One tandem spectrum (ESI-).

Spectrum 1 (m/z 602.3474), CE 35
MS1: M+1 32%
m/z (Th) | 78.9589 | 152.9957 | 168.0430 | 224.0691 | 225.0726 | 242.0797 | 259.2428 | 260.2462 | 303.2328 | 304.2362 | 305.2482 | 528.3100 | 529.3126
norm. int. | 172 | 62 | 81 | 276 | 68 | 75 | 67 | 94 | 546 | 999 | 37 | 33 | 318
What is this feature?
Ion formula probably C30H53NO9P-. A better scan would help confirm this. tR 325 s.

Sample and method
Organism: Homo sapiens
Acquired on: Thermo Orbitrap Fusion Lumos Tribrid
Preparation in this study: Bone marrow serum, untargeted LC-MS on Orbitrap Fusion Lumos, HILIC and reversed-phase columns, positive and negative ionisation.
Study design: Bone marrow serum from leukemia patients 28 days after CD19 CAR T cell therapy was profiled by untargeted metabolomics. The design compares long-term with short-term responders to find immunometabolic determinants of lasting response.
Clinical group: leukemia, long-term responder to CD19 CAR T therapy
Material: bone marrow serum
Time: day 28 after CAR T infusion
Treatment: CD19 CAR T cell therapy
Method: HILIC negative
Title: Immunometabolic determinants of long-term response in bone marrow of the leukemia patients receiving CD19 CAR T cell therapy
